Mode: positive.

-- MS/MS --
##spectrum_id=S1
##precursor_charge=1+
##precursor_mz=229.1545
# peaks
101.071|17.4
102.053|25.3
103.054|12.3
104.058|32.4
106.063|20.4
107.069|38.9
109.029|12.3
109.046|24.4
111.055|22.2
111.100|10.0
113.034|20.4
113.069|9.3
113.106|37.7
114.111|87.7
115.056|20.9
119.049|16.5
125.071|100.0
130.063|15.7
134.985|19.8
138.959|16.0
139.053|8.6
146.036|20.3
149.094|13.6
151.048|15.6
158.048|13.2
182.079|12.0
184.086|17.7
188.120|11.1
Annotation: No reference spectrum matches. Formula: undetermined. By mass alone: 125.071 C6H9N2O+, 113.034 C4H5N2O2+, 101.071 C4H9N2O+. RT = 4.9 min

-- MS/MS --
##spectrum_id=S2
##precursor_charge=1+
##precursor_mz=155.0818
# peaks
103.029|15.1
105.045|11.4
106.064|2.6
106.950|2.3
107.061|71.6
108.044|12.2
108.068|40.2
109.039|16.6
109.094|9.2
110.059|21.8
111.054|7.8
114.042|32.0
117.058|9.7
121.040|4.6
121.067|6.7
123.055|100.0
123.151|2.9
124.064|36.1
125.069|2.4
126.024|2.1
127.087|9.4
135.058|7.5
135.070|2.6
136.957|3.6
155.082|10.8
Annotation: Tentatively 5-(methoxymethyl)-2-methyl-1-oxidopyrazin-1-ium, COCc1c[n+]([O-])c(C)cn1 (C7H10N2O2, [M+H]+). RT = 2.3 min.
Ranked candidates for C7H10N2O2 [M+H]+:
  0.53 5-(methoxymethyl)-2-methyl-1-oxidopyrazin-1-ium, COCc1c[n+]([O-])c(C)cn1
  0.47 something else
Peak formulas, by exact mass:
  155.082 = C7H11N2O2+ precursor
  127.087 = C6H11N2O+ (loss of CO)
  124.064 = C6H8N2O+•
  123.055 = C6H7N2O+ (loss of CH4O)
  121.040 = C6H5N2O+ (loss of CH6O)
  111.054 = C5H7N2O+ (loss of C2H4O)
  110.059 = C6H8NO+ (loss of CH3NO)
  109.039 = C5H5N2O+ (loss of C2H6O)
  108.068 = C6H8N2+•
  108.044 = C6H6NO+ (loss of CH5NO)
  107.061 = C6H7N2+ (loss of CH4O2)
  105.045 = C6H5N2+ (loss of CH6O2)

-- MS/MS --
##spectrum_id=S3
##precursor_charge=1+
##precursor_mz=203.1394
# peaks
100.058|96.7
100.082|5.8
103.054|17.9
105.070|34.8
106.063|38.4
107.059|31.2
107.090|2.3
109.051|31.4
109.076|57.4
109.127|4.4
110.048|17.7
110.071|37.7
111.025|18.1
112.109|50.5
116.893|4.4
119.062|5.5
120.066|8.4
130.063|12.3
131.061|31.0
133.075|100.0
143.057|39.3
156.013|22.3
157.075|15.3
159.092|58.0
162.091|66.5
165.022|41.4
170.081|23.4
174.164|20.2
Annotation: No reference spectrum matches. Formula: undetermined. By mass alone: 120.066 C4H10NO3+. RT = 4.9 min

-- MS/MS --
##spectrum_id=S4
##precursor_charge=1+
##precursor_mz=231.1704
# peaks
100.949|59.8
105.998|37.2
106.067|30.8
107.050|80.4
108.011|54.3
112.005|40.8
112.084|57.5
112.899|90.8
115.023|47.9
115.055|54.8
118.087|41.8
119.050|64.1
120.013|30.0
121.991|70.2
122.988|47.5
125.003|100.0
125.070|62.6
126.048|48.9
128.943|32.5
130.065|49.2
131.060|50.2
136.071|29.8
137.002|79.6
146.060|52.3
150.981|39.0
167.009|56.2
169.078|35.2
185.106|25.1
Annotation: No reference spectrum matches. Formula: undetermined. RT = 4.9 min

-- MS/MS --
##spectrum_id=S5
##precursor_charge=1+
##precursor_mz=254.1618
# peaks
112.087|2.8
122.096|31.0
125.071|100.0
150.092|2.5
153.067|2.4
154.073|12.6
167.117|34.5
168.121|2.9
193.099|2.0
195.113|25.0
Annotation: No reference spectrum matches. Formula candidates: C11H20N5O2+ (78% of fragment height). By mass alone: 125.071 C6H9N2O+, 122.096 C8H12N+. RT = 2.5 min

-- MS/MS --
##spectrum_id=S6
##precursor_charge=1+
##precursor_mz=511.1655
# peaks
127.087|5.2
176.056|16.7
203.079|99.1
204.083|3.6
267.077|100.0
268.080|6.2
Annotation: Tentative composition C20H32N4NaO6S2+. Likely class: Carboxylic acids and derivatives. RT = 3.3 min.
Peak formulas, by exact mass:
  203.079 = C9H12N2NaO2+
  127.087 = C6H11N2O+

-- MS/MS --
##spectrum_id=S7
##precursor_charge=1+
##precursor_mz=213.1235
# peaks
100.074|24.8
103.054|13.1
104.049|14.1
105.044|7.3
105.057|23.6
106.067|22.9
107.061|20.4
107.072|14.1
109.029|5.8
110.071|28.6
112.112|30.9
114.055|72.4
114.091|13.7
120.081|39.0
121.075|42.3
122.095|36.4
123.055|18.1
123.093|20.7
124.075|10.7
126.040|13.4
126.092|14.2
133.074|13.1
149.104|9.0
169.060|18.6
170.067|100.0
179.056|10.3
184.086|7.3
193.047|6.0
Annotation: Tentative composition C10H17N2O3+. RT = 4.8 min

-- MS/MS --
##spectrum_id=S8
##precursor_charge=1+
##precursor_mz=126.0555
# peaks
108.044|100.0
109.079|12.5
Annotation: Composition C6H8NO2+; not identified further. RT = 4.7 min.
Peak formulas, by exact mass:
  108.044 = C6H6NO+ (loss of H2O)

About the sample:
Organism listed for the study: Environmental
Acquired on: Agilent 6545 LC/Q-TOF
Treatment: Betamethasone
Medium: GAM medium
Data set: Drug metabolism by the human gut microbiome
Tags: Human microbiome, drug metabolism
